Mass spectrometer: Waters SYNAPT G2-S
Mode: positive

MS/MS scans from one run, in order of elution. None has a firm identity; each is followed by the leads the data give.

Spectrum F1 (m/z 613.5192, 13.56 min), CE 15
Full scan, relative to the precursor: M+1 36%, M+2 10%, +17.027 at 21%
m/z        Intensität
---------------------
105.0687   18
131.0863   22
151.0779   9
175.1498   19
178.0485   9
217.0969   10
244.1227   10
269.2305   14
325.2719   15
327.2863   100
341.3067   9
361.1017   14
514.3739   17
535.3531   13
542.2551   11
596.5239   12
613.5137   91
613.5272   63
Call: Ion formula probably C40H69O4+.
Assigned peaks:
105.0687 C8H9+
131.0863 C10H11+
325.2719 C20H37O3+
327.2863 C20H39O3+
341.3067 C21H41O3+
613.5137 C40H69O4+ (precursor)

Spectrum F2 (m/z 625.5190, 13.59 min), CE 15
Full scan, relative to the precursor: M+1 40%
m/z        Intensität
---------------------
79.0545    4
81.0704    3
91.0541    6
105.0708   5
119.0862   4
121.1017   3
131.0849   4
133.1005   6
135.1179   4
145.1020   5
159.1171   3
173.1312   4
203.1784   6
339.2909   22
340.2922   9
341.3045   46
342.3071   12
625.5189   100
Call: Tentative formulas, best first: C41H69O4+ 0.66. Under C41H69O4+: assigned ions: 341.3045 C21H41O3+, 339.2909 C21H39O3+, 203.1784 C15H23+, 173.1312 C13H17+, 159.1171 C12H15+, 145.1020 C11H13+, 135.1179 C10H15+, 133.1005 C10H13+, 131.0849 C10H11+, 121.1017 C9H13+, 119.0862 C9H11+, 105.0708 C8H9+, 91.0541 C7H7+, 81.0704 C6H9+, 79.0545 C6H7+.

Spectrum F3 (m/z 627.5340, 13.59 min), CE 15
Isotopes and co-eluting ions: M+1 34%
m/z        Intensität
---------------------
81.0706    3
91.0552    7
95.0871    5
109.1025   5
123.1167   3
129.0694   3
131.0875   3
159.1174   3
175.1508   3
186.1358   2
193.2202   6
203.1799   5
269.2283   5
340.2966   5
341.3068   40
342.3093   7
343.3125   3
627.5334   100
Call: Ion formula probably C41H71O4+.
Assigned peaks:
81.0706 C6H9+
91.0552 C7H7+
109.1025 C8H13+
123.1167 C9H15+
129.0694 C10H9+
159.1174 C12H15+
203.1799 C15H23+
269.2283 C20H29+
341.3068 C21H41O3+
627.5334 C41H71O4+ (precursor)

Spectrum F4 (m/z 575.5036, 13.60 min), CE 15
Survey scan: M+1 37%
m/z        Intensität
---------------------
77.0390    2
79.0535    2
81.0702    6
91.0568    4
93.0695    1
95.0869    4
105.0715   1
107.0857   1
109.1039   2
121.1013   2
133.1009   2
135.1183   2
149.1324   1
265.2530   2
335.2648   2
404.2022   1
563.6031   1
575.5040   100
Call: Ion formula probably C37H67O4+. This spectrum alone may not be enough to confirm it. Confidence 0.57.
Assigned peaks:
77.0390 C6H5+
79.0535 C6H7+
81.0702 C6H9+
93.0695 C7H9+
95.0869 C7H11+
107.0857 C8H11+
121.1013 C9H13+
133.1009 C10H13+
149.1324 C11H17+
265.2530 C18H33O+
575.5040 C37H67O4+ (precursor)

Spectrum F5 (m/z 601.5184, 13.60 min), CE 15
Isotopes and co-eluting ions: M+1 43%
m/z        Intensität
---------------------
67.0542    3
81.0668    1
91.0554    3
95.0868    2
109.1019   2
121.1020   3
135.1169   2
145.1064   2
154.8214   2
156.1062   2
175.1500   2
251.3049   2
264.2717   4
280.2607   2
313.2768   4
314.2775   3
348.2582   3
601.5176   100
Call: Unassigned.

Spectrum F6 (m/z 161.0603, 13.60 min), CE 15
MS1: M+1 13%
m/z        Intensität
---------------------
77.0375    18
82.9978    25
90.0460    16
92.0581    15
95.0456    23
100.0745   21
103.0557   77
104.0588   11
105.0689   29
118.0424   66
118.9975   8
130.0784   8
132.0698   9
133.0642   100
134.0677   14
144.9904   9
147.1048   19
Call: Likely 4-Methoxycinnamic acid, COc1ccc(C=CC(=O)O)cc1 (C10H10O3, [M+H-H2O]+). A better scan would help confirm this. Confidence 0.75.
Assigned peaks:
77.0375 C6H5+ phenyl
105.0689 C8H9+ (loss of C2O2)
133.0642 C9H9O+ (loss of CO)
Chance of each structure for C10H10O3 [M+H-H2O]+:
0.75 4-Methoxycinnamic acid, COc1ccc(C=CC(=O)O)cc1
0.03 3-Methoxycinnamic acid, COc1cccc(C=CC(=O)O)c1
0.22 not listed

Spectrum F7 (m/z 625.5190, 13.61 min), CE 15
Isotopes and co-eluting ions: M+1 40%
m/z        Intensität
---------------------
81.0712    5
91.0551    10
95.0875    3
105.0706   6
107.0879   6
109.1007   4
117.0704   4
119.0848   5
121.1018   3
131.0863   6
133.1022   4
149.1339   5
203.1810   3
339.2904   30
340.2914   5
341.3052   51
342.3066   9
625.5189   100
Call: Unknown.

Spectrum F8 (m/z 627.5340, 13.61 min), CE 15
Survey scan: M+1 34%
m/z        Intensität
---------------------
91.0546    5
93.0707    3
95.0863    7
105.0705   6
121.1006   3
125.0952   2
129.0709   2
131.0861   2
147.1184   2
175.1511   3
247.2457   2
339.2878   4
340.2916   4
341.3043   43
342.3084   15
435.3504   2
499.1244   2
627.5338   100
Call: Ion formula probably C41H71O4+.
Assigned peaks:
91.0546 C7H7+
93.0707 C7H9+
95.0863 C7H11+
105.0705 C8H9+
121.1006 C9H13+
125.0952 C8H13O+
129.0709 C10H9+
131.0861 C10H11+
339.2878 C21H39O3+
341.3043 C21H41O3+
627.5338 C41H71O4+ (precursor)

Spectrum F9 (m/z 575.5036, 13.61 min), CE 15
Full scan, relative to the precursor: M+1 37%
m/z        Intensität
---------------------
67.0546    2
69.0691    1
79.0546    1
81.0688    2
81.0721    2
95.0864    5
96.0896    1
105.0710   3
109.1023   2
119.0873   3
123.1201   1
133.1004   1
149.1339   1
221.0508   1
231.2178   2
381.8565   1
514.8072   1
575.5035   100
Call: Ion formula probably C37H67O4+. This spectrum alone may not be enough to confirm it. Confidence 0.54.
Assigned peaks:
67.0546 C5H7+
69.0691 C5H9+
79.0546 C6H7+
81.0688 C6H9+
95.0864 C7H11+
105.0710 C8H9+
109.1023 C8H13+
133.1004 C10H13+
575.5035 C37H67O4+ (precursor)

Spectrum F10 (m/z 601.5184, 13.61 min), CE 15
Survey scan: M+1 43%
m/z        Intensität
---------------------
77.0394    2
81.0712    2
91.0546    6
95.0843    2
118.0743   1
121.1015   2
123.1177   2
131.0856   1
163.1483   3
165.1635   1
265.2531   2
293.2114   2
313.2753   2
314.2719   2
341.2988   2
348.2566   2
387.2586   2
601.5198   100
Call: No annotation.

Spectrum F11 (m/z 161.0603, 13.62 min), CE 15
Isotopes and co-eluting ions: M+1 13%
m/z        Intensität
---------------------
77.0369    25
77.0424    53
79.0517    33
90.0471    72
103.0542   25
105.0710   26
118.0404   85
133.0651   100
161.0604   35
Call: The ion is C10H9O2+. A better scan would help confirm this. Confidence 0.94.
Assigned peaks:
77.0369 C6H5+ (loss of C4H4O2)
103.0542 C8H7+ (loss of C2H2O2)
105.0710 C8H9+ (loss of C2O2)
133.0651 C9H9O+ (loss of CO)
161.0604 C10H9O2+ (precursor)

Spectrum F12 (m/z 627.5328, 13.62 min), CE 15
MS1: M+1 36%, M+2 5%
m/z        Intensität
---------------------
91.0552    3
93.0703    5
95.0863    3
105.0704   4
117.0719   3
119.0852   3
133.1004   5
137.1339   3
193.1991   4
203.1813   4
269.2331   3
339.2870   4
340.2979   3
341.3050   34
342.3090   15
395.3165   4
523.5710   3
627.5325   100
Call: Ion formula probably C41H71O4+. Confidence 0.57.
Assigned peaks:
91.0552 C7H7+
93.0703 C7H9+
95.0863 C7H11+
105.0704 C8H9+
119.0852 C9H11+
133.1004 C10H13+
339.2870 C21H39O3+
341.3050 C21H41O3+
395.3165 C24H43O4+
627.5325 C41H71O4+ (precursor)

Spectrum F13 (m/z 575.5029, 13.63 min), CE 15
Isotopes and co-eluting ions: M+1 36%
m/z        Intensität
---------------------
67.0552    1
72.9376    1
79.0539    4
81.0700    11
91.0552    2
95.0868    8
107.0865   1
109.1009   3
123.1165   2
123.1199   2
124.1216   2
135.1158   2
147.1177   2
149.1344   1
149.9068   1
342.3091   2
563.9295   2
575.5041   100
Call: Ion formula probably C37H67O4+. This spectrum alone may not be enough to confirm it. Confidence 0.57.
Assigned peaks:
67.0552 C5H7+
79.0539 C6H7+
81.0700 C6H9+
91.0552 C7H7+
95.0868 C7H11+
107.0865 C8H11+
109.1009 C8H13+
123.1165 C9H15+
135.1158 C10H15+
147.1177 C11H15+
575.5041 C37H67O4+ (precursor)

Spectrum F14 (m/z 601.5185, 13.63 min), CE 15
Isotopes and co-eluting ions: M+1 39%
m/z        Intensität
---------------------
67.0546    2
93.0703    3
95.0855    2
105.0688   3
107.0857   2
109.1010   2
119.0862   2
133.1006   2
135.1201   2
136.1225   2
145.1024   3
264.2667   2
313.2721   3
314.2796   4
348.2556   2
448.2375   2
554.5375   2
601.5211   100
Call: Unassigned.

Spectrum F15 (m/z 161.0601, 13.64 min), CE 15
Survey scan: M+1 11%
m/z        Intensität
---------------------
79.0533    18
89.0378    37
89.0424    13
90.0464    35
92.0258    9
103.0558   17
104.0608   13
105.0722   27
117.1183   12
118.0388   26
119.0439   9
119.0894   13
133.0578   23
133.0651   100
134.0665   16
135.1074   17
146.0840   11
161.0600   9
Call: Likely 4-Methoxycinnamic acid, COc1ccc(C=CC(=O)O)cc1 (C10H10O3, [M+H-H2O]+). Confidence 0.77.
Assigned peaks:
79.0533 C6H7+ (loss of C4H2O2)
89.0378 C7H5+ (loss of C3H4O2)
133.0651 C9H9O+ (loss of CO)
161.0600 C10H9O2+ (precursor)
Chance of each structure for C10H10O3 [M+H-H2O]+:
0.77 4-Methoxycinnamic acid, COc1ccc(C=CC(=O)O)cc1
0.03 3-Methoxycinnamic acid, COc1cccc(C=CC(=O)O)c1
0.20 not listed
